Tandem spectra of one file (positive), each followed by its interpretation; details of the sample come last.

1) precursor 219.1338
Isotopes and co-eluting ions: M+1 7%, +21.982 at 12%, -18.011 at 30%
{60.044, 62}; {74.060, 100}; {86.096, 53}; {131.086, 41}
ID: Likely formula C9H18N2O4 ([M+H]+, ion C9H19N2O4+). Class: Carboxylic acids and derivatives. Retention 0.6 min. Collision energy 50.
Structure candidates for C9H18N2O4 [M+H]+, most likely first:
- Serylleucine, CC(C)CC(NC(=O)C(N)CO)C(=O)O (19%)
- other (81%)
Peaks:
- m/z 86.096 C5H12N+
- m/z 74.060 C3H8NO+
- m/z 60.044 C2H6NO+

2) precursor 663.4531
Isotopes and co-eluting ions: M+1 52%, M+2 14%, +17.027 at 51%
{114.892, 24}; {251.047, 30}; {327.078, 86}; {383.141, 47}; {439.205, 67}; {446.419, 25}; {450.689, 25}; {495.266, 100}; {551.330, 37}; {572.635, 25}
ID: [M+H]+ of C42H63O4P; probably Tris(2,4-di-tert-butylphenyl)phosphate, CC(C)(C)c1ccc(OP(=O)(Oc2ccc(C(C)(C)C)cc2C(C)(C)C)Oc2ccc(C(C)(C)C)cc2C(C)(C)C)c(C(C)(C)C)c1 or a near isomer. Class: Organic phosphoric acids and derivatives. Retention 0.6 min. Collision energy 50.
Structure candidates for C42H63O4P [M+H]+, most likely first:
- Tris(2,4-di-tert-butylphenyl)phosphate, CC(C)(C)c1ccc(OP(=O)(Oc2ccc(C(C)(C)C)cc2C(C)(C)C)Oc2ccc(C(C)(C)C)cc2C(C)(C)C)c(C(C)(C)C)c1 (32%)
- other (68%)
Peaks:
- m/z 495.266 C30H40O4P+
- m/z 383.141 C22H24O4P+
- m/z 327.078 C18H16O4P+
- m/z 251.047 C12H12O4P+

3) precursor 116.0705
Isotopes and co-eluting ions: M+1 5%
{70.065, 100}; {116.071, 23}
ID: Likely Proline, O=C(O)C1CCCN1 (C5H9NO2, [M+H]+). Class: Carboxylic acids and derivatives. This scan alone may not settle the call. Retention 0.6 min. Collision energy 50.
Structure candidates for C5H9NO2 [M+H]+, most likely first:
- Proline, O=C(O)C1CCCN1 (84%)
- other (16%)
Peaks:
- m/z 116.071 precursor
- m/z 70.065 C4H8N+ pyrrolinium (proline/pyrrolidine immonium)

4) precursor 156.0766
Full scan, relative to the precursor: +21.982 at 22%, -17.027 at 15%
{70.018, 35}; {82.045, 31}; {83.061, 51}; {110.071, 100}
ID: Likely formula C6H9N3O2 ([M+H]+, ion C6H10N3O2+). Class: Carboxylic acids and derivatives. Retention 0.6 min. Collision energy 50.
Structure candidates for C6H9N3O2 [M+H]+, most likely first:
- histidine, NC(Cc1c[nH]cn1)C(=O)O (43%)
- other (57%)
Peaks:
- m/z 110.071 C5H8N3+
- m/z 83.061 C4H7N2+

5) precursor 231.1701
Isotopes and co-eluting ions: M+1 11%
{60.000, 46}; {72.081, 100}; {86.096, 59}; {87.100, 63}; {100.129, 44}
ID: Likely formula C11H22N2O3 ([M+H]+, ion C11H23N2O3+). Class: Carboxylic acids and derivatives. Retention 0.6 min. Collision energy 50.
Structure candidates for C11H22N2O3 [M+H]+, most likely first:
- Valylleucine, CC(C)CC(NC(=O)C(N)C(C)C)C(=O)O (29%)
- other (71%)
Peaks:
- m/z 86.096 C5H12N+
- m/z 72.081 C4H10N+

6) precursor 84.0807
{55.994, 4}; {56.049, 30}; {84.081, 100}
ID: Likely formula C5H11NO ([M+H-H2O]+, ion C5H10N+). This scan alone may not settle the call. Retention 0.6 min. Collision energy 50.
Structure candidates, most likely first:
- Pentanenitrile, CCCCC#N as [M+H]+ (16%)
- piperidin-4-ol, OC1CCNCC1 as [M+H-H2O]+ (3%)
- other (81%)
Peaks:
- m/z 84.081 precursor
- m/z 56.049 C3H6N+

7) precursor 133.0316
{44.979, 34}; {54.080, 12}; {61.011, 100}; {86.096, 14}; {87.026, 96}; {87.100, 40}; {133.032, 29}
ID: Neutral losses: CH2O2 to 87.026. The spectrum may be mixed. Retention 0.5 min. Collision energy 50.

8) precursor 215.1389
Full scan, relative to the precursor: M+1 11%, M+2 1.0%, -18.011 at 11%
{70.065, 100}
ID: [M+H]+ of C10H18N2O3; probably H-Pro-Val-OH, CC(C)C(NC(=O)C1CCCN1)C(=O)O or a near isomer. Class: Carboxylic acids and derivatives. Retention 0.5 min. Collision energy 50.
Structure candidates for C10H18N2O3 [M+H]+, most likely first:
- H-Pro-Val-OH, CC(C)C(NC(=O)C1CCCN1)C(=O)O (78%)
- other (22%)
Peaks:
- m/z 70.065 C4H8N+

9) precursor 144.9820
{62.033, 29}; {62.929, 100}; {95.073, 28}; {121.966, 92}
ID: Likely inorganic or metal-containing ion. Retention 0.5 min. Collision energy 50.

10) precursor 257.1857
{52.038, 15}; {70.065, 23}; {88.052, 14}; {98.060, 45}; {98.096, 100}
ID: Likely formula C13H24N2O3 ([M+H]+, ion C13H25N2O3+). The spectrum may be mixed. Retention 0.6 min. Collision energy 50.
Peaks:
- m/z 98.096 C6H12N+
- m/z 98.060 C5H8NO+
- m/z 70.065 C4H8N+

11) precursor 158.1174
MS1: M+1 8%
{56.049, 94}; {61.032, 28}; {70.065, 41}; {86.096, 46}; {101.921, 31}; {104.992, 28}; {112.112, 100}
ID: Likely formula C8H15NO2 ([M+H]+, ion C8H16NO2+). Retention 0.6 min. Collision energy 50.
Structure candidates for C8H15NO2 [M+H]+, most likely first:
- 2-(ethenylamino)-4-methylpentanoic acid, C=CNC(CC(C)C)C(=O)O (7%)
- 2-methyl-4-(2-methylpropyl)-1,3-oxazolidin-5-one, CC(C)CC1NC(C)OC1=O (4%)
- other (89%)
Peaks:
- m/z 112.112 C7H14N+
- m/z 86.096 C5H12N+
- m/z 70.065 C4H8N+
- m/z 56.049 C3H6N+

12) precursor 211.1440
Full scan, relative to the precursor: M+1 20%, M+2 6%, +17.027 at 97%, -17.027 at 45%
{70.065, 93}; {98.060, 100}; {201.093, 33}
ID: Likely formula C11H18N2O2 ([M+H]+, ion C11H19N2O2+). Class: Carboxylic acids and derivatives. Retention 0.6 min. Collision energy 50.
Structure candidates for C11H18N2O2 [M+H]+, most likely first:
- Cyclo(proline-leucine), CC(C)CC1NC(=O)C2CCCN2C1=O (37%)
- other (63%)
Peaks:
- m/z 98.060 C5H8NO+
- m/z 70.065 C4H8N+

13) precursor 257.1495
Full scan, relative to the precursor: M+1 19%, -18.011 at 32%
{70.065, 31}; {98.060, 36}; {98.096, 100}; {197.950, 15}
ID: Likely formula C12H20N2O4 ([M+H]+, ion C12H21N2O4+). Class: Carboxylic acids and derivatives. Retention 0.6 min. Collision energy 50.
Structure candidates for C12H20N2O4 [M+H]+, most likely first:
- CCC(C)C(NC(=O)CN1CCCC1=O)C(=O)O (10%)
- CC(C)CC(NC(=O)C1CCCN1C=O)C(=O)O (in silico) (6%)
- CCC(C)C(NC(=O)C1CCCN1C=O)C(=O)O (in silico) (5%)
- CC(C)CC(NC(=O)CN1CCCC1=O)C(=O)O (3%)
- other (76%)
Peaks:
- m/z 98.096 C6H12N+
- m/z 98.060 C5H8NO+
- m/z 70.065 C4H8N+

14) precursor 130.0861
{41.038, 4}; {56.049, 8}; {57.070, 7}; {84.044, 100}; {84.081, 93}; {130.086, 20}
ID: Tentatively Pipecolic acid, O=C(O)C1CCCCN1 (C6H11NO2, [M+H]+). Class: Carboxylic acids and derivatives. The spectrum may be mixed. Retention 0.5 min. Collision energy 50.
Structure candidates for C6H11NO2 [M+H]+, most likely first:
- Pipecolic acid, O=C(O)C1CCCCN1 (69%)
- other (31%)
Peaks:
- m/z 130.086 precursor
- m/z 84.081 C5H10N+
- m/z 84.044 C4H6NO+
- m/z 57.070 C4H9+
- m/z 56.049 C3H6N+
- m/z 41.038 C3H5+

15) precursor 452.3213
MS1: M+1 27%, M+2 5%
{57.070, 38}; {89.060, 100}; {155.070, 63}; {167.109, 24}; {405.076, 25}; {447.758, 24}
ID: [M+NH4]+ of C22H42O8; a weak lead is Bis[2-(2-butoxyethoxy)ethyl] hexandioate, CCCCOCCOCCOC(=O)CCCCC(=O)OCCOCCOCCCC or something close to it. Retention 0.6 min. Collision energy 50.
Structure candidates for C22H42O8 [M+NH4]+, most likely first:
- Bis[2-(2-butoxyethoxy)ethyl] hexandioate, CCCCOCCOCCOC(=O)CCCCC(=O)OCCOCCOCCCC (29%)
- other (71%)
Peaks:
- m/z 155.070 C8H11O3+
- m/z 89.060 C4H9O2+
- m/z 57.070 C4H9+

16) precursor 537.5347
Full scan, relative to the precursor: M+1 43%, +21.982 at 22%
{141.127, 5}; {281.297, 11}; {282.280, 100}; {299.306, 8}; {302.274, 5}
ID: [M+H]+ of C34H68N2O2; a weak lead is N-[2-(hexadecanoylamino)ethyl]hexadecanamide, CCCCCCCCCCCCCCCC(=O)NCCNC(=O)CCCCCCCCCCCCCCC or something close to it. Class: Fatty Acyls. Retention 0.6 min. Collision energy 50.
Structure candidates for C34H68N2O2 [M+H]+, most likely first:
- N-[2-(hexadecanoylamino)ethyl]hexadecanamide, CCCCCCCCCCCCCCCC(=O)NCCNC(=O)CCCCCCCCCCCCCCC (35%)
- other (65%)
Peaks:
- m/z 299.306 C18H39N2O+
- m/z 282.280 C18H36NO+
- m/z 141.127 C9H17O+

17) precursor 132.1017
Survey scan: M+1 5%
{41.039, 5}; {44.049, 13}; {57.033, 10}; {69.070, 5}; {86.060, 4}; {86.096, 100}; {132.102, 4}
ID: [M+H]+ of C6H13NO2; probably Leucine, CC(C)CC(N)C(=O)O or a near isomer. Class: Carboxylic acids and derivatives. Retention 0.6 min. Collision energy 50.
Structure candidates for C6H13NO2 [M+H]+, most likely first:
- Leucine, CC(C)CC(N)C(=O)O (84%)
- other (16%)
Peaks:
- m/z 132.102 precursor
- m/z 86.096 C5H12N+
- m/z 86.060 C4H8NO+
- m/z 69.070 C5H9+
- m/z 57.033 C3H5O+
- m/z 44.049 C2H6N+
- m/z 41.039 C3H5+

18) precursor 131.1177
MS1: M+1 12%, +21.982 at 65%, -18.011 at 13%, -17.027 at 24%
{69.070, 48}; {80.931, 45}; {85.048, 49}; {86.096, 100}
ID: Likely formula C6H14N2O ([M+H]+, ion C6H15N2O+). Class: Carboxylic acids and derivatives. Retention 0.5 min. Collision energy 50.
Structure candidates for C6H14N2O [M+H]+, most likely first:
- isoleucinamide, CCC(C)C(N)C(N)=O (28%)
- CC(C)CC(N)C(N)=O (16%)
- CC(C)(C)C(N)C(N)=O (3%)
- other (53%)
Peaks:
- m/z 86.096 C5H12N+
- m/z 69.070 C5H9+

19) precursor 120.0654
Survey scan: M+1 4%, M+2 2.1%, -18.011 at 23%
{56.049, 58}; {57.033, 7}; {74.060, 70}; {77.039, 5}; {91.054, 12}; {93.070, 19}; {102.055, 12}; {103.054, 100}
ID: Ion formula C4H10NO3+; adduct and structure open. Class: Carboxylic acids and derivatives. Retention 0.6 min. Collision energy 50.
Peaks:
- m/z 102.055 C4H8NO2+
- m/z 74.060 C3H8NO+
- m/z 57.033 C3H5O+
- m/z 56.049 C3H6N+

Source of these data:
MS platform: Thermo Orbitrap Exploris 240
Run type: pooled QC
This injection: material: Bacterial cells
Study: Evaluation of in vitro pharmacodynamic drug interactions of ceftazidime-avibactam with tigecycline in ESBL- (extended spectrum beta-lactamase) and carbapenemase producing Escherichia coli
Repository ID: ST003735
